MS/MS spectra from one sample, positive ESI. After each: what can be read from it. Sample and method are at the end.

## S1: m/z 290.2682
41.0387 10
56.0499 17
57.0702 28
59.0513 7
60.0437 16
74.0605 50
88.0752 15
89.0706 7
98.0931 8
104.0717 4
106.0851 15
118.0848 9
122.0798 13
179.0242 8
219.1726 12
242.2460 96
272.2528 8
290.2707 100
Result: C16H36NO3+; most likely C16H35NO3 as [M+H]+. No structure assigned. Likely class: Organonitrogen compounds. Estimated probability 0.85.
Ranked candidates for C16H35NO3 [M+H]+: N,N-bis(2-hydroxyethyl)dodecan-1-amine oxide, CCCCCCCCCCCC[N+]([O-])(CCO)CCO: 0.49; not listed: 0.51
Peaks: 41.0387 C3H5+; 56.0499 C3H6N+; 57.0702 C4H9+; 60.0437 C2H6NO+; 74.0605 C3H8NO+; 88.0752 C4H10NO+; 106.0851 C4H12NO2+; 122.0798 C4H12NO3+; 242.2460 C15H32NO+ loss of CH4O2; 290.2707 C16H36NO3+ precursor

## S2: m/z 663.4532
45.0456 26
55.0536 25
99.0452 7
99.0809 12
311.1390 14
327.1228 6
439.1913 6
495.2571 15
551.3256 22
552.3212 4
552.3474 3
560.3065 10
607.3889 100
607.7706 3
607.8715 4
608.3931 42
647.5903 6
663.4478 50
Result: C42H64O4P+; most likely C42H63O4P as [M+H]+. No structure assigned. Estimated probability 0.88.
Ranked candidates for C42H63O4P [M+H]+: Tris(2,4-di-tert-butylphenyl)phosphate, CC(C)(C)c1ccc(OP(=O)(Oc2ccc(C(C)(C)C)cc2C(C)(C)C)Oc2ccc(C(C)(C)C)cc2C(C)(C)C)c(C(C)(C)C)c1: 0.27; tris(3,5-dibutylphenyl) phosphate, CCCCc1cc(CCCC)cc(OP(=O)(Oc2cc(CCCC)cc(CCCC)c2)Oc2cc(CCCC)cc(CCCC)c2)c1: 0.04; tris(2,5-ditert-butylphenyl) phosphate, CC(C)(C)c1ccc(C(C)(C)C)c(OP(=O)(Oc2cc(C(C)(C)C)ccc2C(C)(C)C)Oc2cc(C(C)(C)C)ccc2C(C)(C)C)c1: 0.04; CC(C)(C)c1cc(OP(=O)(Oc2ccc(C(C)(C)C)cc2C(C)(C)C)Oc2ccc(C(C)(C)C)cc2C(C)(C)C)cc(C(C)(C)C)c1: 0.03; not listed: 0.62
Peaks: 55.0536 C4H7+; 99.0809 C6H11O+; 311.1390 C16H24O4P+; 551.3256 C34H48O4P+; 607.3889 C38H56O4P+ loss of C4H8; 663.4478 C42H64O4P+ precursor

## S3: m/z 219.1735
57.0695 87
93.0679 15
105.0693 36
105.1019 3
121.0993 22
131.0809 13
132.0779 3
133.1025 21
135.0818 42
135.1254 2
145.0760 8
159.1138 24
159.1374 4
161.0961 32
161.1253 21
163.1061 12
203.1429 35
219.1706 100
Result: Fragments with one fitting formula: 105.0693 C8H9+, 57.0695 C4H9+.

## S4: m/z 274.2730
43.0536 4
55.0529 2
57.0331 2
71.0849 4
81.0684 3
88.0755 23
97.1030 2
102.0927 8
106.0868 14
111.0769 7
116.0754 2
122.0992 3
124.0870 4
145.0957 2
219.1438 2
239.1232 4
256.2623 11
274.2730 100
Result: [M+H]+ of C16H35NO2; a weak lead is Lauryldiethanolamine, CCCCCCCCCCCCN(CCO)CCO or something close to it. Estimated probability 0.63.
Ranked candidates: Palmitic acid, CCCCCCCCCCCCCCCC(=O)O as [M+NH4]+: 0.30; Lauryldiethanolamine, CCCCCCCCCCCCN(CCO)CCO as [M+H]+: 0.30; not listed: 0.40
Peaks: 43.0536 C3H7+; 57.0331 C3H5O+; 71.0849 C5H11+; 88.0755 C4H10NO+; 106.0868 C4H12NO2+; 256.2623 C16H34NO+ loss of H2O; 274.2730 C16H36NO2+ precursor

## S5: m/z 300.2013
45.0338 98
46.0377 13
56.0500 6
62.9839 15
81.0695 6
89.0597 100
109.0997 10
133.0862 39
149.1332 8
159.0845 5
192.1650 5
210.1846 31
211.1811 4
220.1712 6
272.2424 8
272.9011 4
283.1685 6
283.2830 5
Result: Likely Hexaethylene glycol, OCCOCCOCCOCCOCCOCCO (C12H26O7, [M+NH4]+). Estimated probability 0.87.
Ranked candidates for C12H26O7 [M+NH4]+: Hexaethylene glycol, OCCOCCOCCOCCOCCOCCO: 0.87; not listed: 0.13
Peaks: 45.0338 C2H5O+; 81.0695 C6H9+; 89.0597 C4H9O2+ from *CCOCCO; 133.0862 C6H13O3+ from *CCOCCOCCO; 149.1332 C11H17+

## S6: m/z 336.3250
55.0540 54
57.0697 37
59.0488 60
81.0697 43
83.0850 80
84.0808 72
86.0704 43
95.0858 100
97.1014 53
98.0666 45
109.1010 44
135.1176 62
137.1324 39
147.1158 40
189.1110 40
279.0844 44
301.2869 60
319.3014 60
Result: Tentative composition C22H42NO+. Estimated probability 0.85.
Peaks: 55.0540 C4H7+; 57.0697 C4H9+; 59.0488 C3H7O+; 81.0697 C6H9+; 83.0850 C6H11+; 84.0808 C5H10N+; 95.0858 C7H11+; 97.1014 C7H13+; 109.1010 C8H13+; 135.1176 C10H15+; 137.1324 C10H17+; 147.1158 C11H15+; 301.2869 C22H37+ loss of H2O + NH3

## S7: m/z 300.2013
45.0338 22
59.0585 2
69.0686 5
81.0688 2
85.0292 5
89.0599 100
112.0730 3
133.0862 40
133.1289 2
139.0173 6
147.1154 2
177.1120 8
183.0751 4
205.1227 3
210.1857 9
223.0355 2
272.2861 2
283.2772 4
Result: Likely Hexaethylene glycol, OCCOCCOCCOCCOCCOCCO (C12H26O7, [M+NH4]+). Estimated probability 0.87.
Ranked candidates for C12H26O7 [M+NH4]+: Hexaethylene glycol, OCCOCCOCCOCCOCCOCCO: 0.87; not listed: 0.13
Peaks: 45.0338 C2H5O+; 85.0292 C4H5O2+; 89.0599 C4H9O2+ from *CCOCCO; 133.0862 C6H13O3+ from *CCOCCOCCO

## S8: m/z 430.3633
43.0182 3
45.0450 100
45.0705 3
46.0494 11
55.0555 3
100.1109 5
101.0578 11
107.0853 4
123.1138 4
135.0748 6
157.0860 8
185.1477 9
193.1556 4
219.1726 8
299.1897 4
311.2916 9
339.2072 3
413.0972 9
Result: Fragments with one fitting formula: 157.0860 C8H13O3+. Formula candidates: C23H48N3O4+ (61% of fragment height).

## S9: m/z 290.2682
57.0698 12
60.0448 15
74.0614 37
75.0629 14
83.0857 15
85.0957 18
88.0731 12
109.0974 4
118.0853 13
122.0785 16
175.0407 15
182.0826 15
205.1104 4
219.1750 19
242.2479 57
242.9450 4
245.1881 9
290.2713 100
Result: Fragments with one fitting formula: 118.0853 C5H12NO2+, 83.0857 C6H11+, 60.0448 C2H6NO+, 57.0698 C4H9+.

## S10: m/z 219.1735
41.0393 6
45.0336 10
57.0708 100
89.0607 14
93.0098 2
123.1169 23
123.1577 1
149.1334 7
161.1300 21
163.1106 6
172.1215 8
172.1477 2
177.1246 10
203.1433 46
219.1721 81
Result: Formula candidates: C15H23O+ (58% of fragment height). Under C15H23O+: fragments: 203.1433 C14H19O+, 163.1106 C11H15O+, 123.1169 C9H15+, 57.0708 C4H9+, 45.0336 C2H5O+, 41.0393 C3H5+.

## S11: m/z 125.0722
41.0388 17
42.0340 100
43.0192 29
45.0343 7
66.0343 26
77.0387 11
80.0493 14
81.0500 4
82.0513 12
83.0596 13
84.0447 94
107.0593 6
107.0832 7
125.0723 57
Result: Fragments with one fitting formula: 84.0447 C4H6NO+, 80.0493 C5H6N+, 77.0387 C6H5+, 66.0343 C4H4N+, 45.0343 C2H5O+, 42.0340 C2H4N+, 41.0388 C3H5+. Often a marker: 84.0447 (glutamate or glutamine fragment); isomers are possible.

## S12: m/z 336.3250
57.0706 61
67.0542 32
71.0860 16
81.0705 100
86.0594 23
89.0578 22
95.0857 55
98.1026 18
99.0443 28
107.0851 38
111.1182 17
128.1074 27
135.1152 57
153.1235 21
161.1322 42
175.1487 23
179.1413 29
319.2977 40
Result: A weak lead: FA 22:2 amide, C22H41NO, [M+H]+. Estimated probability 0.80.
Peaks: 57.0706 C4H9+; 67.0542 C5H7+; 71.0860 C5H11+; 81.0705 C6H9+; 86.0594 C4H8NO+; 95.0857 C7H11+; 107.0851 C8H11+; 128.1074 C7H14NO+; 161.1322 C12H17+; 175.1487 C13H19+; 319.2977 C22H39O+ loss of NH3

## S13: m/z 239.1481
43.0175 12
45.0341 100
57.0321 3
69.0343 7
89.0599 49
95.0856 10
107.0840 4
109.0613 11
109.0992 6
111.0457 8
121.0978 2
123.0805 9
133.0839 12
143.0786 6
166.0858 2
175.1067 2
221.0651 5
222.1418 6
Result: Tentative composition C10H23O6+. The call may need more than this one scan. Estimated probability 0.83.
Ranked candidates for C10H22O6 [M+H]+: pentaethylene glycol, OCCOCCOCCOCCOCCO: 0.47; not listed: 0.53
Peaks: 43.0175 C2H3O+; 45.0341 C2H5O+; 69.0343 C4H5O+; 89.0599 C4H9O2+; 95.0856 C7H11+; 123.0805 C8H11O+

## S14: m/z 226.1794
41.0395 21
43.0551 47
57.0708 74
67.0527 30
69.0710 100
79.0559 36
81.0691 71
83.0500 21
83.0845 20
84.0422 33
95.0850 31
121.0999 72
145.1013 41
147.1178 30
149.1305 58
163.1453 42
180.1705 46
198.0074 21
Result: C13H24NO2+; most likely C13H23NO2 as [M+H]+. No structure assigned. Estimated probability 0.84.
Ranked candidates for C13H23NO2 [M+H]+: azacyclotetradecane-2,14-dione, O=C1CCCCCCCCCCCC(=O)N1: 0.19; not listed: 0.81
Peaks: 41.0395 C3H5+; 43.0551 C3H7+; 57.0708 C4H9+; 81.0691 C6H9+; 83.0500 C5H7O+; 83.0845 C6H11+; 95.0850 C7H11+; 121.0999 C9H13+; 145.1013 C11H13+ loss of C2H11NO2

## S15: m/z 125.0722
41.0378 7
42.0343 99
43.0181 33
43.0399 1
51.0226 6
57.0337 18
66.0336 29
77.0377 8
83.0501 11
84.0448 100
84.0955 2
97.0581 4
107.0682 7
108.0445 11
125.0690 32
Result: Fragments with one fitting formula: 84.0448 C4H6NO+, 66.0336 C4H4N+, 57.0337 C3H5O+, 51.0226 C4H3+, 43.0181 C2H3O+, 42.0343 C2H4N+. Often a marker: 84.0448 (glutamate or glutamine fragment); isomers are possible.

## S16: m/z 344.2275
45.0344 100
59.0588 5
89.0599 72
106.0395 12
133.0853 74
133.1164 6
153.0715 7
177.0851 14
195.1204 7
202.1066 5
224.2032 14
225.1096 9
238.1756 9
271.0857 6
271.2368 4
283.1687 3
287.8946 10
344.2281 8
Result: Fragments with one fitting formula: 89.0599 C4H9O2+, 45.0344 C2H5O+. Often a marker: 89.0599 (polyethylene glycol unit); isomers are possible.

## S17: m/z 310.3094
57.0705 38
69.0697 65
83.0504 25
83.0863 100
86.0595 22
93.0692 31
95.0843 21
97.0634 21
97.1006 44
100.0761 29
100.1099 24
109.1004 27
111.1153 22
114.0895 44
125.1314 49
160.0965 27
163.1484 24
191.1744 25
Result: A weak lead: FA 20:1 amide, C20H39NO, [M+H]+. Estimated probability 0.53.
Peaks: 57.0705 C4H9+; 69.0697 C5H9+; 83.0863 C6H11+; 86.0595 C4H8NO+; 93.0692 C7H9+; 95.0843 C7H11+; 97.1006 C7H13+; 100.0761 C5H10NO+; 109.1004 C8H13+; 125.1314 C9H17+; 163.1484 C12H19+

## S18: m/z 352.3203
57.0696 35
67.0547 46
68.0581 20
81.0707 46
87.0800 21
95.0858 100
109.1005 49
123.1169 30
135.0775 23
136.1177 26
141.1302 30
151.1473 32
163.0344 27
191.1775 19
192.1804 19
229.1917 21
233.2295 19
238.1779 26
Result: Tentative composition C22H42NO2+. Estimated probability 0.87.
Peaks: 57.0696 C4H9+; 67.0547 C5H7+; 81.0707 C6H9+; 87.0800 C5H11O+; 95.0858 C7H11+; 109.1005 C8H13+; 123.1169 C9H15+; 151.1473 C11H19+

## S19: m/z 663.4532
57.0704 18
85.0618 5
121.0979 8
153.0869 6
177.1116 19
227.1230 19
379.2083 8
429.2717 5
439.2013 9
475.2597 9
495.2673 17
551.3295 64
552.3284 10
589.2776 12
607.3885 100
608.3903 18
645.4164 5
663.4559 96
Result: [M+H]+ of C42H63O4P; a weak lead is Tris(2,4-di-tert-butylphenyl)phosphate, CC(C)(C)c1ccc(OP(=O)(Oc2ccc(C(C)(C)C)cc2C(C)(C)C)Oc2ccc(C(C)(C)C)cc2C(C)(C)C)c(C(C)(C)C)c1 or something close to it. Likely class: Organic phosphoric acids and derivatives. Estimated probability 0.58.
Ranked candidates for C42H63O4P [M+H]+: Tris(2,4-di-tert-butylphenyl)phosphate, CC(C)(C)c1ccc(OP(=O)(Oc2ccc(C(C)(C)C)cc2C(C)(C)C)Oc2ccc(C(C)(C)C)cc2C(C)(C)C)c(C(C)(C)C)c1: 0.43; tris(2,6-ditert-butylphenyl) phosphate, CC(C)(C)c1cccc(C(C)(C)C)c1OP(=O)(Oc1c(C(C)(C)C)cccc1C(C)(C)C)Oc1c(C(C)(C)C)cccc1C(C)(C)C: 0.05; not listed: 0.52
Peaks: 57.0704 C4H9+; 439.2013 C26H32O4P+; 495.2673 C30H40O4P+; 551.3295 C34H48O4P+; 607.3885 C38H56O4P+ loss of C4H8; 663.4559 C42H64O4P+ precursor

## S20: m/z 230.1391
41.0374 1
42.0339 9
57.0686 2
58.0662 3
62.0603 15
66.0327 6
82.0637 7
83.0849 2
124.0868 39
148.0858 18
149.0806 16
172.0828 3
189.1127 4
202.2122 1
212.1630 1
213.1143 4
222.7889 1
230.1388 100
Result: Tentative composition C12H16N5+. Estimated probability 0.67.
Peaks: 42.0339 C2H4N+; 66.0327 C4H4N+; 83.0849 C6H11+; 124.0868 C6H10N3+; 148.0858 C8H10N3+ loss of C4H6N2; 189.1127 C10H13N4+ loss of C2H3N; 213.1143 C12H13N4+ loss of NH3; 230.1388 C12H16N5+ precursor

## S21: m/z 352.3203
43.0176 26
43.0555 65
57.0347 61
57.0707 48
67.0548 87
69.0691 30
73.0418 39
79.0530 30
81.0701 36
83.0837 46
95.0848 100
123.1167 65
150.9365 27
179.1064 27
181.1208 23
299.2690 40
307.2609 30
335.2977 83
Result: Tentative composition C22H42NO2+. Estimated probability 0.84.
Peaks: 43.0176 C2H3O+; 57.0707 C4H9+; 67.0548 C5H7+; 69.0691 C5H9+; 79.0530 C6H7+; 81.0701 C6H9+; 95.0848 C7H11+; 123.1167 C9H15+; 179.1064 C11H15O2+; 181.1208 C11H17O2+; 307.2609 C20H35O2+ loss of C2H7N

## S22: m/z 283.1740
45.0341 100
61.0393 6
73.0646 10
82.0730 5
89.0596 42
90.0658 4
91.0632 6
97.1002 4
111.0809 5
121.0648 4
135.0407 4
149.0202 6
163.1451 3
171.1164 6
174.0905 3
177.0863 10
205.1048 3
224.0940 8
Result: [M+H]+ of C12H26O7; best candidate, uncertain: Hexaethylene glycol, OCCOCCOCCOCCOCCOCCO. The call may need more than this one scan. Estimated probability 0.55.
Ranked candidates for C12H26O7 [M+H]+: Hexaethylene glycol, OCCOCCOCCOCCOCCOCCO: 0.55; not listed: 0.45
Peaks: 45.0341 C2H5O+; 73.0646 C4H9O+; 89.0596 C4H9O2+; 111.0809 C7H11O+; 121.0648 C8H9O+

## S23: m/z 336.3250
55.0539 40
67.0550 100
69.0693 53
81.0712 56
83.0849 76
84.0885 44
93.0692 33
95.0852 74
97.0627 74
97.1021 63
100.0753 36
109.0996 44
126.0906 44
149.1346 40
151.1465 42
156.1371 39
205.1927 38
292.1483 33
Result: A weak lead: FA 22:2 amide, C22H41NO, [M+H]+.

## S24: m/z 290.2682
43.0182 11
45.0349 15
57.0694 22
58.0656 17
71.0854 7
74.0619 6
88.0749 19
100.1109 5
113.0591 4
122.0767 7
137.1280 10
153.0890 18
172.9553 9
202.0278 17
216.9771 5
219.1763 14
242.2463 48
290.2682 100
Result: Tentative composition C16H36NO3+. Estimated probability 0.87.
Ranked candidates for C16H32O3 [M+NH4]+: hydroxyhexadecanoate, CCCCCCCCCCCCCCC(O)C(=O)O: 0.10; not listed: 0.90
Peaks: 43.0182 C2H3O+; 57.0694 C4H9+; 58.0656 C3H8N+; 71.0854 C5H11+; 88.0749 C4H10NO+; 100.1109 C6H14N+; 113.0591 C6H9O2+; 242.2463 C15H32NO+ loss of CH4O2; 290.2682 C16H36NO3+ precursor

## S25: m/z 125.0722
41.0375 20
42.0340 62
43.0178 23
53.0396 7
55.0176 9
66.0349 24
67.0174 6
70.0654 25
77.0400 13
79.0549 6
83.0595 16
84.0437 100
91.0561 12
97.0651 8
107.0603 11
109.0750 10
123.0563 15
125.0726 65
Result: Fragments with one fitting formula: 97.0651 C6H9O+, 84.0437 C4H6NO+, 79.0549 C6H7+, 70.0654 C4H8N+, 66.0349 C4H4N+, 55.0176 C3H3O+, 53.0396 C4H5+, 43.0178 C2H3O+, 42.0340 C2H4N+. Often a marker: 84.0437 (glutamate or glutamine fragment), 70.0654 (proline immonium); isomers are possible.

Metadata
Organism or sample type: Homo sapiens
Instrument: 6545 Q-TOF LC/MS
Study: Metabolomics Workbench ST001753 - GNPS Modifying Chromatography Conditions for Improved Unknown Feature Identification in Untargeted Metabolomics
Keywords: GNPS
Repository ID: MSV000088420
